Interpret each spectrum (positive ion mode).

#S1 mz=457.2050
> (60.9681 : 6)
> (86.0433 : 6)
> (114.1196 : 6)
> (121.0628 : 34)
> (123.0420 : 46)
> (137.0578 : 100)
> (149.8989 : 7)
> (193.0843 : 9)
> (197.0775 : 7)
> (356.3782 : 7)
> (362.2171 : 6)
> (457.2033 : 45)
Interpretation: Formula candidates: C20H34NaO10+ (score 0.39, explains 59%). Elutes at 21.3 min.

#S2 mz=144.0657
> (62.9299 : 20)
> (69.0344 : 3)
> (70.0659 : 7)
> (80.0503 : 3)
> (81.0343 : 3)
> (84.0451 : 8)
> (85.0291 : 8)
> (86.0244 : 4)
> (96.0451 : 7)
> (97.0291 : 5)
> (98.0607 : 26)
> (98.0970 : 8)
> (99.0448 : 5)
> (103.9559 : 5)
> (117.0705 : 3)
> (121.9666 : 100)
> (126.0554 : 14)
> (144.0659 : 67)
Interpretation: Composition C6H10NO3+; not identified further. Some main peaks are unassigned, so the spectrum may be mixed. Elutes at 21.1 min.

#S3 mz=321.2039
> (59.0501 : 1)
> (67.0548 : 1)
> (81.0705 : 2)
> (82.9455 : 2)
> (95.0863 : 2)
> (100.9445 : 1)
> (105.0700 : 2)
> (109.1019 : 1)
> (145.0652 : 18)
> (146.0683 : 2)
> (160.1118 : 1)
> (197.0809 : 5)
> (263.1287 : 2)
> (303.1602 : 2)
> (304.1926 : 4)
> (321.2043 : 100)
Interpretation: Tentative composition C17H30NaO4+. (p = 0.53). Elutes at 21.2 min.
Peak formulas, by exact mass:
  59.0501: C3H7O+
  67.0548: C5H7+
  81.0705: C6H9+
  95.0863: C7H11+
  105.0700: C8H9+
  109.1019: C8H13+
  145.0652: C10H9O+
  321.2043: precursor

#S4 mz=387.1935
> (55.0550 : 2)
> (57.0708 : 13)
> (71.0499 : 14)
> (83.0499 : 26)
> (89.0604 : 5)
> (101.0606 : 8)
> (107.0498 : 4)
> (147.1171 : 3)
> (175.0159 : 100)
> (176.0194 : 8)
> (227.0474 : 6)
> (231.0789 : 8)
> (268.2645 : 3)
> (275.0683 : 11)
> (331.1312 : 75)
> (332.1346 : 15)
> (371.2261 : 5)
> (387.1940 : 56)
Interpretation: Tentative composition C21H27N2O5+. (p = 0.75). Elutes at 21.2 min.
Peak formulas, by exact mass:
  57.0708: C4H9+
  71.0499: C4H7O+
  83.0499: C5H7O+
  101.0606: C5H9O2+
  107.0498: C7H7O+
  275.0683: C13H11N2O5+
  331.1312: C17H19N2O5+ loss of C4H8
  387.1940: precursor

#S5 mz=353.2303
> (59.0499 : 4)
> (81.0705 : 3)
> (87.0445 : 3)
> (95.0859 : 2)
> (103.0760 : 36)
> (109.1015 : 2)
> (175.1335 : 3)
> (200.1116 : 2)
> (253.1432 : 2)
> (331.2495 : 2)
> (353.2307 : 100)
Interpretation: Low-mass fragments fit 109.1015 C8H13+, 103.0760 C5H11O2+, 95.0859 C7H11+, 87.0445 C4H7O2+, 81.0705 C6H9+, 59.0499 C3H7O+. Formula candidates: C18H34NaO5+ (score 0.15, explains 79%). Elutes at 21.0 min.

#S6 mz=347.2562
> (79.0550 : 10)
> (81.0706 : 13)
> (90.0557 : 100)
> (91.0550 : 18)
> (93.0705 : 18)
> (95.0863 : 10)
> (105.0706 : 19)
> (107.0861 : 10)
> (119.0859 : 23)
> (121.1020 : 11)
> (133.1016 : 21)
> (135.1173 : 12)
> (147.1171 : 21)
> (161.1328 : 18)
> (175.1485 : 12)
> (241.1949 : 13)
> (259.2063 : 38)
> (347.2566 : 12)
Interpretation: Tentative composition C22H35O3+. (p = 0.79). Elutes at 21.3 min.
Peak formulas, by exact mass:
  79.0550: C6H7+
  81.0706: C6H9+
  91.0550: C7H7+
  93.0705: C7H9+
  95.0863: C7H11+
  105.0706: C8H9+
  107.0861: C8H11+
  119.0859: C9H11+
  121.1020: C9H13+
  133.1016: C10H13+
  135.1173: C10H15+
  147.1171: C11H15+
  161.1328: C12H17+
  175.1485: C13H19+
  259.2063: C18H27O+ loss of C4H8O2
  347.2566: precursor

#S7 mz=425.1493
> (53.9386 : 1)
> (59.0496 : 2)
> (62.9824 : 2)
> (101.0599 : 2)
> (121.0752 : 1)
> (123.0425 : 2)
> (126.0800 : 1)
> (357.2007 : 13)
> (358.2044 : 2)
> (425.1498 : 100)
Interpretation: Low-mass fragments fit 101.0599 C5H9O2+, 59.0496 C3H7O+. Elutes at 21.3 min.

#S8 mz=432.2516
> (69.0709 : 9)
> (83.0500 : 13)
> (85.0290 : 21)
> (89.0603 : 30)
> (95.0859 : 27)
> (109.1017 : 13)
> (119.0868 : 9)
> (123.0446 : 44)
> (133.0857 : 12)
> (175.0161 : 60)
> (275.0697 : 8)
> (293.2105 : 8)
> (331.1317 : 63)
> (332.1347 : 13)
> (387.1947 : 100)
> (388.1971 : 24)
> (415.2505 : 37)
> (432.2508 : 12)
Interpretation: Neutral losses: C2H7N to 387.1947. Low-mass fragments fit 123.0446 C7H7O2+, 109.1017 C8H13+, 95.0859 C7H11+, 89.0603 C4H9O2+, 85.0290 C4H5O2+. Formula candidates: C21H39NO6P+ (score 0.31, explains 74%). Elutes at 21.3 min.

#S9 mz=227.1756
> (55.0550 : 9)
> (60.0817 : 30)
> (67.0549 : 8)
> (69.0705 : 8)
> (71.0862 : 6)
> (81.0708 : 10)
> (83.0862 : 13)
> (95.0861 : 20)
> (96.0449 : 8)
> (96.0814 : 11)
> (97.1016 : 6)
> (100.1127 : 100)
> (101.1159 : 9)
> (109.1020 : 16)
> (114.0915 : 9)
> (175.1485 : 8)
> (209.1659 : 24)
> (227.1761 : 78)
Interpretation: Composition C12H23N2O2+; not identified further. This scan alone may not settle the call. (p = 0.95). Elutes at 21.1 min.
Peak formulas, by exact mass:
  55.0550: C4H7+
  60.0817: C3H10N+
  67.0549: C5H7+
  69.0705: C5H9+
  71.0862: C5H11+
  81.0708: C6H9+
  83.0862: C6H11+
  95.0861: C7H11+
  96.0449: C5H6NO+
  96.0814: C6H10N+
  97.1016: C7H13+
  100.1127: C6H14N+
  109.1020: C8H13+
  114.0915: C6H12NO+
  209.1659: C12H21N2O+ loss of H2O
  227.1761: precursor

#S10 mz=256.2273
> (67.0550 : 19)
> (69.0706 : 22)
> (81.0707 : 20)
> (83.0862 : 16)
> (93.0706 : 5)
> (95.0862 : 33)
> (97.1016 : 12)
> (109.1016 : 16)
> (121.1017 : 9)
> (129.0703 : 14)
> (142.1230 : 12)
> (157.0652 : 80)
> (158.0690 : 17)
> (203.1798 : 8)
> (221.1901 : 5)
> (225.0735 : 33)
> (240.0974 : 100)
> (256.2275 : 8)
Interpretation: Likely formula C15H26O2 ([M+NH4]+, ion C15H30NO2+). Some main peaks are unassigned, so the spectrum may be mixed. Elutes at 21.3 min.

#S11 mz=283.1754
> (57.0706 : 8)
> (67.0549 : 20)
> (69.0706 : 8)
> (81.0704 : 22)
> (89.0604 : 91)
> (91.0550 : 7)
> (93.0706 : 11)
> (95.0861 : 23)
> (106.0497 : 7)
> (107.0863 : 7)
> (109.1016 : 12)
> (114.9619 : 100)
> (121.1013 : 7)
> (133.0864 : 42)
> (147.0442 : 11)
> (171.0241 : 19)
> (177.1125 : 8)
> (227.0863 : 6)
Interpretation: Tentative composition C12H27O7+. (p = 0.69). Elutes at 21.3 min.
Peak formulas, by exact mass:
  57.0706: C4H9+
  67.0549: C5H7+
  69.0706: C5H9+
  81.0704: C6H9+
  89.0604: C4H9O2+
  91.0550: C7H7+
  93.0706: C7H9+
  95.0861: C7H11+
  107.0863: C8H11+
  109.1016: C8H13+
  121.1013: C9H13+
  133.0864: C6H13O3+
  177.1125: C8H17O4+

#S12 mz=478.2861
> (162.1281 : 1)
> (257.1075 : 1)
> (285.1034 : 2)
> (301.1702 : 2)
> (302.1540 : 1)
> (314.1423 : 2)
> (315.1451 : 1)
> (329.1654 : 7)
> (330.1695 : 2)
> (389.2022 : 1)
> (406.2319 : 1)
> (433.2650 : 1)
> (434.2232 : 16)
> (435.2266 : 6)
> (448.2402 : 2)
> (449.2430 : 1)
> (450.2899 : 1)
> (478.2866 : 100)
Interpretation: Likely formula C32H35N3O ([M+H]+, ion C32H36N3O+). Elutes at 21.2 min.

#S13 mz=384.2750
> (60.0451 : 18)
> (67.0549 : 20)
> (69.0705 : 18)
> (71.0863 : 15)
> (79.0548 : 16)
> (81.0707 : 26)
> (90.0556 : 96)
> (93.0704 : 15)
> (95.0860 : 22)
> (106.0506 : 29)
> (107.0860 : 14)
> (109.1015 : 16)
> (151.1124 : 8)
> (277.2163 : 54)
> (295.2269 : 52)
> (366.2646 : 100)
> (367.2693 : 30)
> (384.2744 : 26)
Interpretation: Likely formula C21H37NO5 ([M+H]+, ion C21H38NO5+). Likely class: Carboxylic acids and derivatives. (p = 0.89). Elutes at 21.3 min.
Peak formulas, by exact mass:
  60.0451: C2H6NO+
  67.0549: C5H7+
  69.0705: C5H9+
  71.0863: C5H11+
  79.0548: C6H7+
  81.0707: C6H9+
  90.0556: C3H8NO2+
  93.0704: C7H9+
  95.0860: C7H11+
  106.0506: C3H8NO3+
  107.0860: C8H11+
  109.1015: C8H13+
  151.1124: C10H15O+
  366.2646: C21H36NO4+ loss of H2O
  384.2744: precursor

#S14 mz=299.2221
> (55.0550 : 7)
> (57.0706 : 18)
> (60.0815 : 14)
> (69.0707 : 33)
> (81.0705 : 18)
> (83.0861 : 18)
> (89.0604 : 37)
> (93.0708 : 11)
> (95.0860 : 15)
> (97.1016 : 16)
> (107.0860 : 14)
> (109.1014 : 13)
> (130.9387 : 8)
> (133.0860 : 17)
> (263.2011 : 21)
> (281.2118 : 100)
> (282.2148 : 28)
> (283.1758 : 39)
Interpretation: Likely formula C17H30O4 ([M+H]+, ion C17H31O4+). (p = 0.88). Elutes at 21.2 min.
Peak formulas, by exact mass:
  55.0550: C4H7+
  57.0706: C4H9+
  69.0707: C5H9+
  81.0705: C6H9+
  83.0861: C6H11+
  93.0708: C7H9+
  95.0860: C7H11+
  97.1016: C7H13+
  107.0860: C8H11+
  109.1014: C8H13+
  263.2011: C17H27O2+ loss of 2 H2O
  281.2118: C17H29O3+ loss of H2O

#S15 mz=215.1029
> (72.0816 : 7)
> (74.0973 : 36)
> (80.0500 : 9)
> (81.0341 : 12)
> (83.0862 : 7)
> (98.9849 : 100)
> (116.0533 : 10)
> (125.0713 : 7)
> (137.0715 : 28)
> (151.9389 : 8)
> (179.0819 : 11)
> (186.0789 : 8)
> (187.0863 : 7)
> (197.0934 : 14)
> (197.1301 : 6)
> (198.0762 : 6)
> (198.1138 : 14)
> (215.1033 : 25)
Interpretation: Likely formula C9H14N2O4 ([M+H]+, ion C9H15N2O4+). Elutes at 21.1 min.

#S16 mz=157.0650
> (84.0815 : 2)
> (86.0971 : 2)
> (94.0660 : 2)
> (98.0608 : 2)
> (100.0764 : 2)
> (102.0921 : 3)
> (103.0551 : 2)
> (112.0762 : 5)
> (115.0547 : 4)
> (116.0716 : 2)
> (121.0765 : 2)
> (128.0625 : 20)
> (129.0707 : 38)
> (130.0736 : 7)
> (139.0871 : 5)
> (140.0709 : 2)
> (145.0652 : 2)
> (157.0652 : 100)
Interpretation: Tentative composition C11H9O+. (p = 0.88). Elutes at 21.3 min.
Peak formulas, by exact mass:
  103.0551: C8H7+ loss of C3H2O
  115.0547: C9H7+ loss of C2H2O
  128.0625: C10H8+•
  129.0707: C10H9+ loss of CO

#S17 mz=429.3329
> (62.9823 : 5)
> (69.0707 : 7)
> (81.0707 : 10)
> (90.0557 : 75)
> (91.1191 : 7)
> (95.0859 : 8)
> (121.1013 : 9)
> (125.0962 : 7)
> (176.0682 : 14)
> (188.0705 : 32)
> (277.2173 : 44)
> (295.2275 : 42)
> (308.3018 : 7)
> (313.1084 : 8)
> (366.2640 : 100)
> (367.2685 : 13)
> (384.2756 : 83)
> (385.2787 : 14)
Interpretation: Neutral losses: C2H7N to 384.2756. Low-mass fragments fit 125.0962 C8H13O+, 121.1013 C9H13+, 95.0859 C7H11+, 90.0557 C3H8NO2+, 81.0707 C6H9+. Elutes at 21.3 min.

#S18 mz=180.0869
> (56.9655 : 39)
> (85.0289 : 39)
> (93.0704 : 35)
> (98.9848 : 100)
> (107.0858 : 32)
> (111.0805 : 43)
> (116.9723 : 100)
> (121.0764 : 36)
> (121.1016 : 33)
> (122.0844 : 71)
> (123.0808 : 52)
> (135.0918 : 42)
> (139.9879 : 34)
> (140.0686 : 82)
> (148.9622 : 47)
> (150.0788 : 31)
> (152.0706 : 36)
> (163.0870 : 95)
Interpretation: Likely formula C6H13NO5 ([M+H]+, ion C6H14NO5+). Some main peaks are unassigned, so the spectrum may be mixed. Elutes at 21.1 min.

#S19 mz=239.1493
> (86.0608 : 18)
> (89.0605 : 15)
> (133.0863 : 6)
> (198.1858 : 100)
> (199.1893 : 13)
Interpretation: Composition C10H23O6+; not identified further. This scan alone may not settle the call. Some main peaks are unassigned, so the spectrum may be mixed. Elutes at 21.3 min.

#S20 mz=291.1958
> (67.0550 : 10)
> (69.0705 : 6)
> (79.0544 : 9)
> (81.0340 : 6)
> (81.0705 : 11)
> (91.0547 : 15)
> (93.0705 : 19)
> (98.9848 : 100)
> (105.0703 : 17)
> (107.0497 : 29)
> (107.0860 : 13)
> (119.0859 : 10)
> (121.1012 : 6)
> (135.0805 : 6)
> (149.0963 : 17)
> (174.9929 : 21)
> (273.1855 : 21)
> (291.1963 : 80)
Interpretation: Composition C18H27O3+; not identified further. (p = 1.00). Elutes at 21.2 min.
Peak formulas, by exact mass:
  67.0550: C5H7+
  69.0705: C5H9+
  79.0544: C6H7+
  81.0340: C5H5O+
  81.0705: C6H9+
  91.0547: C7H7+
  93.0705: C7H9+
  105.0703: C8H9+
  107.0497: C7H7O+
  107.0860: C8H11+
  119.0859: C9H11+
  121.1012: C9H13+
  135.0805: C9H11O+
  149.0963: C10H13O+
  273.1855: C18H25O2+ loss of H2O
  291.1963: precursor

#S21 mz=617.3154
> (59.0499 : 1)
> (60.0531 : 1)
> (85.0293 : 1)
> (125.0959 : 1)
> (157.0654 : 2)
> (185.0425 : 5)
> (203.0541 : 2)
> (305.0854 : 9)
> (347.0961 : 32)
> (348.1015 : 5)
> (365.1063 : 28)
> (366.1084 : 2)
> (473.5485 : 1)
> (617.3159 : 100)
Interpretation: Likely formula C28H50O13 ([M+Na]+, ion C28H50NaO13+). (p = 0.81). Elutes at 21.3 min.
Peak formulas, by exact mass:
  85.0293: C4H5O2+
  157.0654: C11H9O+
  185.0425: C6H10NaO5+
  203.0541: C6H12NaO6+
  305.0854: C10H18NaO9+
  347.0961: C12H20NaO10+
  365.1063: C12H22NaO11+
  617.3159: precursor

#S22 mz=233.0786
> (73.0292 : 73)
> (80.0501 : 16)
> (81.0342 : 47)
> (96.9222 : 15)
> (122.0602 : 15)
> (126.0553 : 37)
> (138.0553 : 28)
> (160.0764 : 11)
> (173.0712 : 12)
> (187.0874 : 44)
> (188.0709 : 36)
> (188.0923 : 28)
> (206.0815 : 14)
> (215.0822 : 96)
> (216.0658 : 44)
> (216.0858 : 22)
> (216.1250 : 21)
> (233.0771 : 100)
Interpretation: Low-mass fragments fit 173.0712 C10H9N2O+, 138.0553 C7H8NO2+, 126.0553 C6H8NO2+, 122.0602 C7H8NO+, 81.0342 C5H5O+, 80.0501 C5H6N+, 73.0292 C3H5O2+. Elutes at 21.1 min.

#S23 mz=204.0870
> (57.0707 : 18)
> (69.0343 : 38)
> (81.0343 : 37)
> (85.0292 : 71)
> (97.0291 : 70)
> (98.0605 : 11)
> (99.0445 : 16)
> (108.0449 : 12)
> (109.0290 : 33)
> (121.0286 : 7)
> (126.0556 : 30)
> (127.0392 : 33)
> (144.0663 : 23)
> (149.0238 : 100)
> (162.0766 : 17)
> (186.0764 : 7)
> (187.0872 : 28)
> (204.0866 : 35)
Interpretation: Composition C8H14NO5+; not identified further. (p = 0.99). Elutes at 21.2 min.
Peak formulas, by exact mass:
  57.0707: C4H9+
  69.0343: C4H5O+
  81.0343: C5H5O+
  85.0292: C4H5O2+
  97.0291: C5H5O2+
  98.0605: C5H8NO+
  99.0445: C5H7O2+
  108.0449: C6H6NO+ loss of C2H8O4
  109.0290: C6H5O2+ loss of C2H9NO3
  121.0286: C7H5O2+ loss of CH9NO3
  126.0556: C6H8NO2+ loss of C2H6O3
  127.0392: C6H7O3+ loss of C2H7NO2
  144.0663: C6H10NO3+ loss of C2H4O2
  162.0766: C6H12NO4+ loss of C2H2O
  186.0764: C8H12NO4+ loss of H2O
  204.0866: precursor

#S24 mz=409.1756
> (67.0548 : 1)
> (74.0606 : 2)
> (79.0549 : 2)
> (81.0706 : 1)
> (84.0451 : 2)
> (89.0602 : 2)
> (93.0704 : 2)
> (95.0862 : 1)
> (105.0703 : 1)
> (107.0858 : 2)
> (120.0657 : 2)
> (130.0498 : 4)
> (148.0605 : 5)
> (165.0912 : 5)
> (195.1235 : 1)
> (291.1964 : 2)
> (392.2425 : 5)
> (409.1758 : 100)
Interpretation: Low-mass fragments fit 120.0657 C4H10NO3+, 107.0858 C8H11+, 105.0703 C8H9+, 95.0862 C7H11+, 93.0704 C7H9+, 89.0602 C4H9O2+, 84.0451 C4H6NO+, 81.0706 C6H9+, 79.0549 C6H7+, 74.0606 C3H8NO+, 67.0548 C5H7+. Elutes at 21.2 min.

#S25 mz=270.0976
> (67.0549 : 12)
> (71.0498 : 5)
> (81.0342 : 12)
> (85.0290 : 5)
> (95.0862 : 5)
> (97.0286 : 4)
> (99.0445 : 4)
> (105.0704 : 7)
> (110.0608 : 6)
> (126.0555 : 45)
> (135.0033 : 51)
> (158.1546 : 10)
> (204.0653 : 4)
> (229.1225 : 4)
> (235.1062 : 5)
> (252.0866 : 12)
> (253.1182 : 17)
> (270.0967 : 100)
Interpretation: Low-mass fragments fit 126.0555 C6H8NO2+, 110.0608 C6H8NO+, 105.0704 C8H9+, 99.0445 C5H7O2+, 97.0286 C5H5O2+, 95.0862 C7H11+, 85.0290 C4H5O2+, 81.0342 C5H5O+, 71.0498 C4H7O+, 67.0549 C5H7+. Elutes at 21.2 min.

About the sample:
Species: Cyrtopodium glutiniferum
Instrument: Q Exactive Plus
Preparation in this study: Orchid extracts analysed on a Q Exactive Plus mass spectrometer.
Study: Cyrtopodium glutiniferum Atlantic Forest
